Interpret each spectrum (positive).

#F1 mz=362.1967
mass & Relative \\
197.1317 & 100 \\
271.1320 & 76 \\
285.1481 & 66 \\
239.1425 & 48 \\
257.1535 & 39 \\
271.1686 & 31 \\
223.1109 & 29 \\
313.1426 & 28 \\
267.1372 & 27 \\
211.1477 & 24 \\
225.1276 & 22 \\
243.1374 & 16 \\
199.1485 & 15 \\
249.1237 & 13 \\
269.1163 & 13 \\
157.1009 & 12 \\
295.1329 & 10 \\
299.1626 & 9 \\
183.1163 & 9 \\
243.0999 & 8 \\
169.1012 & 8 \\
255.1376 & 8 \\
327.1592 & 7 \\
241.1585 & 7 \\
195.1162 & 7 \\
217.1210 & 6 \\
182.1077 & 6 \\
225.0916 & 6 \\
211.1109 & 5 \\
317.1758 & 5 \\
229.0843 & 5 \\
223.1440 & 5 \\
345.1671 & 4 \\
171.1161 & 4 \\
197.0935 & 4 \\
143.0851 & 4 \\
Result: Probably not a sample metabolite as such: calcium adduct ion, CaC16H34O6+. Retention time: 2.5 min.

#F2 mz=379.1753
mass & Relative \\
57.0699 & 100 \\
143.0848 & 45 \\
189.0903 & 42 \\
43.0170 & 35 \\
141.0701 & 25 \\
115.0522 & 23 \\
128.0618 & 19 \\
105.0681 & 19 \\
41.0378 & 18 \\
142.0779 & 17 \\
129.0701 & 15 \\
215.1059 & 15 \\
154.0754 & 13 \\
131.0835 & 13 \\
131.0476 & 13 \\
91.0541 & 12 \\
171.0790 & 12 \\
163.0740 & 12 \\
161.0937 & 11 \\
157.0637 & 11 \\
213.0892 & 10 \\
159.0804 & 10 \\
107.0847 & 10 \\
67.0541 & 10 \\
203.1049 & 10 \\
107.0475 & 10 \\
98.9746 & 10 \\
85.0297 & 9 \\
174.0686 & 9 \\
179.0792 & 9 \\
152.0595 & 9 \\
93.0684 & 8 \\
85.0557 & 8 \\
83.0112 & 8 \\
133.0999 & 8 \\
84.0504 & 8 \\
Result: [M+H]+ of C20H26O7, probably C=C1C(=O)OC2C=C(CO)CCC=C(C=O)C(O)C(OC(=O)C(C)CC)C12. Retention time: 2.5 min.
Candidates for C20H26O7 [M+H]+, with the chance of each: C=C1C(=O)OC2C=C(CO)CCC=C(C=O)C(O)C(OC(=O)C(C)CC)C12 0.76; C=C1C(=O)OC2C1CC(=O)C(C)C(O)(C(=O)C=CC)C2OC(=O)C(C)CC 0.04; something else 0.20
Peak assignments: 41.0378 = C3H5+; 43.0170 = C2H3O+; 57.0699 = C4H9+ (*C(C)CC); 67.0541 = C5H7+; 91.0541 = C7H7+; 107.0847 = C8H11+; 128.0618 = C10H8+•; 129.0701 = C10H9+; 131.0476 = C9H7O+; 133.0999 = C10H13+; 141.0701 = C11H9+; 142.0779 = C11H10+•; 143.0848 = C11H11+; 157.0637 = C11H9O+; 159.0804 = C11H11O+; 163.0740 = C10H11O2+; 171.0790 = C12H11O+; 189.0903 = C12H13O2+; 203.1049 = C13H15O2+; 213.0892 = C14H13O2+; 215.1059 = C14H15O2+

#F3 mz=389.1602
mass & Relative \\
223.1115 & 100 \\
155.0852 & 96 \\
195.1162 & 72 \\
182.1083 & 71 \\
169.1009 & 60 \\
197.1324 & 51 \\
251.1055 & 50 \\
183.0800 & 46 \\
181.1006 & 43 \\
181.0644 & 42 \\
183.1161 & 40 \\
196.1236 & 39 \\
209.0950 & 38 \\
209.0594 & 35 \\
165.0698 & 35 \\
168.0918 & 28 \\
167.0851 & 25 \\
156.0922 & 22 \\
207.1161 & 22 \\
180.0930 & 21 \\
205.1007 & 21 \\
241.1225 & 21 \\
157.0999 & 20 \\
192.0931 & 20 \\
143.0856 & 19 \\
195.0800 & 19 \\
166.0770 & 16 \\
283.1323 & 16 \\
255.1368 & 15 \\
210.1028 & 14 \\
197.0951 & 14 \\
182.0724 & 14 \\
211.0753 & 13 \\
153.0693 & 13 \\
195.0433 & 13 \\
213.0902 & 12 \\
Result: Probably not a sample metabolite as such: calcium adduct ion, CaC18H27N3O4+. Retention time: 2.4 min.

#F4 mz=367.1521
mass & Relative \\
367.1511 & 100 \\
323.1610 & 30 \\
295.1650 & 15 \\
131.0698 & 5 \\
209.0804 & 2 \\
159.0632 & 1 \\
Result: Tentative composition C20H24NaO5+. This scan alone may not settle the call. Retention time: 2.5 min.
Peak assignments: 131.0698 = C6H11O3+; 159.0632 = C5H12NaO4+; 209.0804 = C11H13O4+; 295.1650 = C18H24NaO2+; 323.1610 = C19H24NaO3+; 367.1511 = precursor

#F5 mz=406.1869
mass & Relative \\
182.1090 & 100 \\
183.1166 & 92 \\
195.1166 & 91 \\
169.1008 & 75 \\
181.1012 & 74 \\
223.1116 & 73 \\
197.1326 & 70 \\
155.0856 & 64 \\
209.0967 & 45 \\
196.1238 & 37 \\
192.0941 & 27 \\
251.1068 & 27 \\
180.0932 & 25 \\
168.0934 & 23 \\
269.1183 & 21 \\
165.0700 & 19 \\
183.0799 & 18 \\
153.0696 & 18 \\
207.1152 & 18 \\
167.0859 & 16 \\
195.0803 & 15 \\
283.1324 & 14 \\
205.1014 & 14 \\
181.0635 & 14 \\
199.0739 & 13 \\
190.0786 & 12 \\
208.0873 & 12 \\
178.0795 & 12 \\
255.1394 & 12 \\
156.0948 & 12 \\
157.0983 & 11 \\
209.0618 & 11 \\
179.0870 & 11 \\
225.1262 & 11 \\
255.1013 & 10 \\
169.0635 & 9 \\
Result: Probably not a sample metabolite as such: calcium adduct ion, CaC17H34O8+. Retention time: 2.4 min.

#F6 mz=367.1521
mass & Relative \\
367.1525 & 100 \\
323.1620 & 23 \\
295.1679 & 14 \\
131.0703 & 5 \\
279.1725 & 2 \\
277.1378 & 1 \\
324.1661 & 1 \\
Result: Tentative composition C20H24NaO5+. Retention time: 2.4 min.
Peak assignments: 131.0703 = C6H11O3+; 323.1620 = C19H24NaO3+; 367.1525 = precursor

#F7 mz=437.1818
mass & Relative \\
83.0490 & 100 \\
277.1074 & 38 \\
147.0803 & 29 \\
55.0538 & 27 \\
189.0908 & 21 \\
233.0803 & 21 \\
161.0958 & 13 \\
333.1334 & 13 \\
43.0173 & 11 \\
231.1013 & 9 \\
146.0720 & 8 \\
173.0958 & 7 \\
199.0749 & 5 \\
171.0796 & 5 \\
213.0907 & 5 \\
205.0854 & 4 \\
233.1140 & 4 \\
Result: By mass alone: 55.0538 C4H7+, 43.0173 C2H3O+. Candidate ion formulas, none certain: C23H25N4O5+ (score 0.46, explains 100%); C22H29O9+ (score 0.34, explains 97%). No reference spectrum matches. Retention time: 2.4 min.

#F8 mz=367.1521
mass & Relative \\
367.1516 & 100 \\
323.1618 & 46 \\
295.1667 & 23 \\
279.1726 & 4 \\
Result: Tentative composition C20H24NaO5+. Retention time: 2.5 min.
Peak assignments: 323.1618 = C19H24NaO3+; 367.1516 = precursor

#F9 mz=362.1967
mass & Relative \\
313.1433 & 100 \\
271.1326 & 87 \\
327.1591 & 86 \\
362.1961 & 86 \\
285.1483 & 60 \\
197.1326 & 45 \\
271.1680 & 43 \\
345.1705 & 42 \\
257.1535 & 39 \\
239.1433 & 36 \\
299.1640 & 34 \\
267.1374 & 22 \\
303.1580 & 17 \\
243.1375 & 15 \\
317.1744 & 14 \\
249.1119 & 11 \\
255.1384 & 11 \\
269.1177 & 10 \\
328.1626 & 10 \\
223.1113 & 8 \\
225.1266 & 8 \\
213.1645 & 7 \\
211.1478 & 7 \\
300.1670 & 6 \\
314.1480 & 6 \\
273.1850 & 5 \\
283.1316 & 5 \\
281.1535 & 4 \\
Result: Probably not a sample metabolite as such: calcium adduct ion, CaC16H34O6+. Retention time: 2.4 min.

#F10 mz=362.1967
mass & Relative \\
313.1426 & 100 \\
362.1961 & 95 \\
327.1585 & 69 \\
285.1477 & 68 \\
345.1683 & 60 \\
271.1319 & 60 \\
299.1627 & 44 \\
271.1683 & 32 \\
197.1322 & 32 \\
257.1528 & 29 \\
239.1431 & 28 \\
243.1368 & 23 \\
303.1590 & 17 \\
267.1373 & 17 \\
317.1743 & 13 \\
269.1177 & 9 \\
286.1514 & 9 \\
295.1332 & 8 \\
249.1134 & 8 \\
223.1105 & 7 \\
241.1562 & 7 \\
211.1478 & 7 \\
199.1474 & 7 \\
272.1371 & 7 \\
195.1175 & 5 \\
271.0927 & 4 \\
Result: Probably not a sample metabolite as such: calcium adduct ion, CaC16H34O6+. Retention time: 2.5 min.

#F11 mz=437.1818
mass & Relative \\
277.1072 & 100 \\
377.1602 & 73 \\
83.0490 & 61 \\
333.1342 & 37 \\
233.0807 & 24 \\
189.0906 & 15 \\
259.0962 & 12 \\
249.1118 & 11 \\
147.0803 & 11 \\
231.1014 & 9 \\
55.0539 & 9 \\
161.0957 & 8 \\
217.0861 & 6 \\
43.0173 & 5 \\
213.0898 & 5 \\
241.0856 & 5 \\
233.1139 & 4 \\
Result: Neutral losses: C2H4O2 to 377.1602. By mass alone: 55.0539 C4H7+, 43.0173 C2H3O+. Candidate ion formulas, none certain: C22H29O9+ (score 0.48, explains 97%); C23H25N4O5+ (score 0.16, explains 100%). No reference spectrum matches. Retention time: 2.4 min.

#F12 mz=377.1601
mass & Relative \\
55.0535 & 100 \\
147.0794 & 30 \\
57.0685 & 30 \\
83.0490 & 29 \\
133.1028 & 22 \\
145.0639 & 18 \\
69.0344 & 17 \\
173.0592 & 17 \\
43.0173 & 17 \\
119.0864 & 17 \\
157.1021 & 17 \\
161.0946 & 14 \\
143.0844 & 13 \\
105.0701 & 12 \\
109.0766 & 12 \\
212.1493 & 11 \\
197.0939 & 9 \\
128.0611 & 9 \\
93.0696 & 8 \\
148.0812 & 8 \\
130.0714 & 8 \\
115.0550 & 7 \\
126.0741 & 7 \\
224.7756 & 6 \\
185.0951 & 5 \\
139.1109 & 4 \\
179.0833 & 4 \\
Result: Ion C20H25O7+, likely [M+H]+ of C20H24O7; structure open. Retention time: 2.4 min.
Candidates for C20H24O7 [M+H]+, with the chance of each: Eupatundin, C=C1C(=O)OC2C1C(OC(=O)C(C)=CC)CC(=C)C1C(O)C3OC3(C)C21O 0.19; C=C1C(O)C2OC(=O)C(=C)C2C(OC(=O)C(C)=CC)CC2(C)OC2C2OC12 0.11; C=C1CC(OC(=O)C(C)=CC)C2C(=C)C(=O)OC2C2OC2(C)C2OC2C1O 0.07; C=C1C(=O)OC2C=C(CO)C3OC3C3OC3(C)CC(OC(=O)C(C)=CC)C12 0.03; something else 0.60
Peak assignments: 43.0173 = C2H3O+; 55.0535 = C4H7+; 57.0685 = C4H9+; 69.0344 = C4H5O+; 83.0490 = C5H7O+; 93.0696 = C7H9+; 105.0701 = C8H9+; 115.0550 = C9H7+; 139.1109 = C9H15O+; 143.0844 = C11H11+; 145.0639 = C10H9O+; 147.0794 = C10H11O+; 161.0946 = C11H13O+; 173.0592 = C11H9O2+; 185.0951 = C13H13O+

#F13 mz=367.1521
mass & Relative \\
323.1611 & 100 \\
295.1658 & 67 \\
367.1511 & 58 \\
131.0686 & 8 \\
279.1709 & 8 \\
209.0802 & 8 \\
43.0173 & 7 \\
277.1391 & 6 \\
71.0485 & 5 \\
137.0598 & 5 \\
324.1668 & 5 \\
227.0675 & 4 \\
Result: Tentative composition C20H24NaO5+. This scan alone may not settle the call. Retention time: 2.5 min.
Peak assignments: 43.0173 = C2H3O+; 71.0485 = C4H7O+; 137.0598 = C8H9O2+; 209.0802 = C11H13O4+; 227.0675 = C12H12NaO3+; 279.1709 = C18H24NaO+; 295.1658 = C18H24NaO2+; 323.1611 = C19H24NaO3+; 367.1511 = precursor

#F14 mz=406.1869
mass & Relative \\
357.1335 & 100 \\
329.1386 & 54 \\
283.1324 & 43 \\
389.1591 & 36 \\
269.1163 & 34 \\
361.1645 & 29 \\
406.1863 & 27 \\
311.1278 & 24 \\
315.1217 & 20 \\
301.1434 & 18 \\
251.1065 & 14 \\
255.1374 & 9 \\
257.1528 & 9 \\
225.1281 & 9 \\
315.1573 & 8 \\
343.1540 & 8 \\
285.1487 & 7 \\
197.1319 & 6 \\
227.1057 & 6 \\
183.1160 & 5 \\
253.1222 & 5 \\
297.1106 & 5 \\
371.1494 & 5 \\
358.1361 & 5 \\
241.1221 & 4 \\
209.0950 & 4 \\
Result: Tentative composition C21H28NO7+. Retention time: 2.4 min.
Candidates for C21H24O7 [M+NH4]+, with the chance of each: Basiliolide B, C=CC1(C)CCC2C(C)(C(=O)OC)C3C=C4C=C(OC)OC(=O)C1C42OC3=O 0.29; COC(=O)C1C2C3(CCC(OC(C)=O)C2(C)C(=O)O3)C2=CCC3CC21CC3=O 0.13; something else 0.58
Peak assignments: 183.1160 = C14H15+; 197.1319 = C15H17+; 209.0950 = C15H13O+; 225.1281 = C16H17O+; 227.1057 = C15H15O2+; 241.1221 = C16H17O2+; 253.1222 = C17H17O2+; 255.1374 = C17H19O2+; 257.1528 = C17H21O2+; 269.1163 = C17H17O3+; 283.1324 = C18H19O3+; 285.1487 = C18H21O3+; 297.1106 = C18H17O4+; 301.1434 = C18H21O4+; 311.1278 = C19H19O4+; 315.1217 = C18H19O5+; 315.1573 = C19H23O4+; 329.1386 = C19H21O5+; 343.1540 = C20H23O5+; 357.1335 = C20H21O6+; 361.1645 = C20H25O6+; 371.1494 = C21H23O6+; 389.1591 = C21H25O7+; 406.1863 = precursor

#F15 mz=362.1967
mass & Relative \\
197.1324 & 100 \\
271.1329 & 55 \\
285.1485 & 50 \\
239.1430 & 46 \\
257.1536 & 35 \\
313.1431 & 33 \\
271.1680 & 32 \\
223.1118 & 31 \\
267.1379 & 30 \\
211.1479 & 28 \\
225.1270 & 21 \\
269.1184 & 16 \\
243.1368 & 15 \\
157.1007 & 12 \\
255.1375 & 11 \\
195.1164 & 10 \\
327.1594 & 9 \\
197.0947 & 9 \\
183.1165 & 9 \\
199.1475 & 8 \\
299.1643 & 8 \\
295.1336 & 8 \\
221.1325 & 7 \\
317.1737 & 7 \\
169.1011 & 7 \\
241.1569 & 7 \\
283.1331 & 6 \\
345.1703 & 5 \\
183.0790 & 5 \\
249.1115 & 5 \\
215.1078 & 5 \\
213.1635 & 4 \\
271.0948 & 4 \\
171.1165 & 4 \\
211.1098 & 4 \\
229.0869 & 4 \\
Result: Probably not a sample metabolite as such: calcium adduct ion, CaC16H34O6+. Retention time: 2.4 min.

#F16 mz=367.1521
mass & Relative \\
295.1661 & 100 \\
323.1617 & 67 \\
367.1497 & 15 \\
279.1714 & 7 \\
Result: Tentative composition C20H24NaO5+. Retention time: 2.5 min.
Peak assignments: 295.1661 = C18H24NaO2+; 323.1617 = C19H24NaO3+; 367.1497 = precursor

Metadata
Species: Thapsia garganica
Preparation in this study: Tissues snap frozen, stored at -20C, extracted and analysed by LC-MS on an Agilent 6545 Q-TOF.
Data set: Thapsia Chemical Defense
